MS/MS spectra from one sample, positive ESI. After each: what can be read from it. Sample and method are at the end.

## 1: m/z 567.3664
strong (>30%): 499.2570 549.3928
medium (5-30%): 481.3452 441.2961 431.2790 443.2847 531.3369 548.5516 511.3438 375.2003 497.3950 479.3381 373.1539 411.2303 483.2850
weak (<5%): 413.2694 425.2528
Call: The ion is C35H51O6+. A better scan would help confirm this. Some main peaks are unassigned, so the spectrum may be mixed. Retention 416 s.

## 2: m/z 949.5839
strong (>30%): 363.1709 [C20H28O4P+]
medium (5-30%): 419.2333 [C24H36O4P+] 307.1084 [C16H20O4P+]
Call: Best ion formula, uncertain: C56H87O8P2+. Estimated probability 0.76. Retention 418 s.
Chance of each structure for C28H43O4P [2M+H]+: bis(2,4-ditert-butylphenyl) hydrogen phosphate, CC(C)(C)c1ccc(OP(=O)(O)Oc2ccc(C(C)(C)C)cc2C(C)(C)C)c(C(C)(C)C)c1 (0.30) | bis(2,6-ditert-butylphenyl) hydrogen phosphate, CC(C)(C)c1cccc(C(C)(C)C)c1OP(=O)(O)Oc1c(C(C)(C)C)cccc1C(C)(C)C (0.06) | bis(2,3-ditert-butylphenyl) hydrogen phosphate, CC(C)(C)c1cccc(OP(=O)(O)Oc2cccc(C(C)(C)C)c2C(C)(C)C)c1C(C)(C)C (0.03) | other (0.61)

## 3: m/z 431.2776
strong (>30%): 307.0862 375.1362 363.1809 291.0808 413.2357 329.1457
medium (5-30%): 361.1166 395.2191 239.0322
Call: The ion is C26H39O5+. A better scan would help confirm this. Some main peaks are unassigned, so the spectrum may be mixed. Retention 419 s.

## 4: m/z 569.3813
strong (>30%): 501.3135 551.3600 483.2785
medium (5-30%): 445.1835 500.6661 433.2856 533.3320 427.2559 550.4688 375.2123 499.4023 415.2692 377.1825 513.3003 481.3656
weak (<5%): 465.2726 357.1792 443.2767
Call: Best ion formula, uncertain: C35H53O6+. A better scan would help confirm this. Some main peaks are unassigned, so the spectrum may be mixed. Retention 421 s.

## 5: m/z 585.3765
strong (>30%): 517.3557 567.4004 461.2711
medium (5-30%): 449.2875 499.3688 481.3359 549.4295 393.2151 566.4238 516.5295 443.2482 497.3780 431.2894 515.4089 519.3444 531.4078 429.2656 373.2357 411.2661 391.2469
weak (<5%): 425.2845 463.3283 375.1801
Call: The ion is C35H53O7+. A better scan would help confirm this. Some main peaks are unassigned, so the spectrum may be mixed. Retention 423 s.

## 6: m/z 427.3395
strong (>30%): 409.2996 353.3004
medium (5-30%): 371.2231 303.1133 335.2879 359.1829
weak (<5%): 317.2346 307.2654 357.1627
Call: Best ion formula, uncertain: C25H47O5+. A better scan would help confirm this. Some main peaks are unassigned, so the spectrum may be mixed. Retention 423 s.

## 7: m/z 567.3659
strong (>30%): 499.3419 [C31H47O5+] 549.3845
medium (5-30%): 481.3470 431.3128 [C27H43O4+] 413.2446 443.2963 441.3341 [C29H45O3+] 375.2426 531.4174 498.4966 548.5889 497.3073 373.2408 411.3221 511.3541 479.3432
weak (<5%): 425.2336
Call: Ion C35H51O6+, likely [M+H]+ of C35H50O6; structure open. A better scan would help confirm this. Estimated probability 0.79. Retention 425 s.

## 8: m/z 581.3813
strong (>30%): 289.1425 [C17H21O4+] 389.1941 [C22H29O6+] 309.1322 [C16H21O6+] 371.1839 [C22H27O5+] 355.1895 [C22H27O4+] 441.2623 [C27H37O5+] 373.2001 [C22H29O5+] 307.1527 [C17H23O5+] 427.2470 [C26H35O5+] 409.2356 [C26H33O4+]
medium (5-30%): 235.0957 [C13H15O4+] 513.3224 343.1889 [C21H27O4+] 291.1582 [C17H23O4+] 247.0955 [C14H15O4+] 133.1008 [C10H13+] 313.1424 [C19H21O4+] 337.1790 [C22H25O3+] 287.1268 [C17H19O4+] 359.1842 [C21H27O5+] 293.1374 [C16H21O5+] 421.2357 [C27H33O4+] 341.1742 [C21H25O4+] 439.2468 [C27H35O5+] 135.1165 [C10H15+] 495.3120 549.2453 301.1423 [C18H21O4+]
Call: Best ion formula, uncertain: C36H53O6+. Estimated probability 0.58. Retention 427 s.

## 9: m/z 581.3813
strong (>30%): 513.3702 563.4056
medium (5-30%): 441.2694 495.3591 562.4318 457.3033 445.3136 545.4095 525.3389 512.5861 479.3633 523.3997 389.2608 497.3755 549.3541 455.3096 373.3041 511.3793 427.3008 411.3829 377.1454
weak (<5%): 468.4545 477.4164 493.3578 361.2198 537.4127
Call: Best ion formula, uncertain: C36H53O6+. A better scan would help confirm this. Some main peaks are unassigned, so the spectrum may be mixed. Retention 427 s.

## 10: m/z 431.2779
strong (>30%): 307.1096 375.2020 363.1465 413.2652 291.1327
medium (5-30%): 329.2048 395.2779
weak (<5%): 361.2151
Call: The ion is C26H39O5+. A better scan would help confirm this. Some main peaks are unassigned, so the spectrum may be mixed. Retention 428 s.

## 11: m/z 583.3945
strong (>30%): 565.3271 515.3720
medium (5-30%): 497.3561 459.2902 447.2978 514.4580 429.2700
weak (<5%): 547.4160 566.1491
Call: Best ion formula, uncertain: C34H56NaO6+. Some main peaks are unassigned, so the spectrum may be mixed. Retention 428 s.

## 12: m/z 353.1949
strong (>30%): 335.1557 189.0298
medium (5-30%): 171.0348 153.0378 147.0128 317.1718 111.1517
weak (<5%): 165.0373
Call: The ion is C19H29O6+. A better scan would help confirm this. Some main peaks are unassigned, so the spectrum may be mixed. Retention 429 s.

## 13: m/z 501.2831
strong (>30%): 147.0800 [C10H11O+] 149.0954 [C10H13O+] 148.0834 133.1007 [C10H13+]
medium (5-30%): 377.1958 [C21H29O6+] 359.1835 [C21H27O5+] 483.3099 153.0903 [C9H13O2+] 289.1414 [C17H21O4+] 427.3419 123.0799 [C8H11O+] 277.1435 [C16H21O4+] 335.2940 111.0799 [C7H11O+] 135.1165 [C10H15+]
weak (<5%): 433.2495
Call: Ion C29H41O7+, likely [M+H]+ of C29H40O7; structure open. Estimated probability 0.74. Retention 430 s.

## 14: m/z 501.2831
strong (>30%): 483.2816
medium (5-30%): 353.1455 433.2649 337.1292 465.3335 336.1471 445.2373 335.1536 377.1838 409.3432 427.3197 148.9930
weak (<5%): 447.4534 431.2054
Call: Best ion formula, uncertain: C29H41O7+. A better scan would help confirm this. Some main peaks are unassigned, so the spectrum may be mixed. Retention 430 s.

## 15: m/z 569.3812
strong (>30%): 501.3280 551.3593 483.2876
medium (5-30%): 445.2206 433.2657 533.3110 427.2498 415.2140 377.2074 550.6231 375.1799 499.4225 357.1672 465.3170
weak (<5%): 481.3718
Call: Best ion formula, uncertain: C35H53O6+. Some main peaks are unassigned, so the spectrum may be mixed. Retention 430 s.

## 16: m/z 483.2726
strong (>30%): 147.0801 [C10H11O+] 171.1012 [C9H15O3+] 133.1008 [C10H13+] 153.0907 [C9H13O2+]
medium (5-30%): 149.0957 [C10H13O+] 111.0801 [C7H11O+] 129.0543 [C6H9O3+] 165.0906 [C10H13O2+] 131.0853 [C10H11+] 335.1847 [C19H27O5+] 139.0751 [C8H11O2+] 97.0643 [C6H9O+] 109.0644 [C7H9O+] 125.0957 [C8H13O+]
weak (<5%): 135.0802 [C9H11O+] 107.0851 [C8H11+] 317.1737 [C19H25O4+] 93.0693 [C7H9+]
Call: Best ion formula, uncertain: C29H39O6+. Estimated probability 0.56. Retention 430 s.
Chance of each structure for C29H38O6 [M+H]+: C=CCC1OC(c2ccc(CCC)cc2)OC2C(C(O)CO)OC(c3ccc(CCC)cc3)OC12 (0.11) | other (0.89)

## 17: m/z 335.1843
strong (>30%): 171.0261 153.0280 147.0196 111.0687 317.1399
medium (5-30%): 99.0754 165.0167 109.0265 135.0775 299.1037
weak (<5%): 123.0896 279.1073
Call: The ion is C19H27O5+. This ion alone may not settle the call. Some main peaks are unassigned, so the spectrum may be mixed. Retention 433 s.

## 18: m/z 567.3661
strong (>30%): 375.1792 [C21H27O6+] 499.3037 [C30H43O6+] 295.1165 [C15H19O6+] 413.2308 [C25H33O5+] 293.1374 [C16H21O5+] 567.3648 [precursor]
medium (5-30%): 357.1694 [C21H25O5+] 481.2938 [C30H41O5+] 443.2419 [C26H35O6+] 373.1995 [C22H29O5+] 431.2411 [C25H35O6+] 355.1896 [C22H27O4+] 275.1270 [C16H19O4+] 277.1422 [C16H21O4+] 425.2308 [C26H33O5+] 237.0750 [C12H13O5+] 395.2209 [C25H31O4+] 427.2469 [C26H35O5+] 441.2617 [C27H37O5+] 359.1844 [C21H27O5+] 184.0730 [C9H12O4+•] 411.2504 [C26H35O4+] 549.3579 [C35H49O5+] 289.1430 [C17H21O4+] 345.1695 [C20H25O5+] 463.2835 [C30H39O4+] 343.1890 [C21H27O4+] 329.1747 [C20H25O4+]
Call: Ion C35H51O6+, likely [M+H]+ of C35H50O6; structure open. Estimated probability 0.85. Retention 433 s.

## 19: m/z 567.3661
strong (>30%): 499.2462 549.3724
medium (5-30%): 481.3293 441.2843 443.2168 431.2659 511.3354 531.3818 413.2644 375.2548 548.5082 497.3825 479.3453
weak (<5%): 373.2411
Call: The ion is C35H51O6+. A better scan would help confirm this. Some main peaks are unassigned, so the spectrum may be mixed. Retention 434 s.

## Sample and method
Source given for the study: soil microbial community
Mass spectrometer: LTQ Orbitrap Velos Pro
Method: LC-MS/MS positive mode, reversed-phase lipidomics
Treatment: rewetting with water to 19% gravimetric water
Time: 30 min after wet-up
Material: arid grassland soil
Data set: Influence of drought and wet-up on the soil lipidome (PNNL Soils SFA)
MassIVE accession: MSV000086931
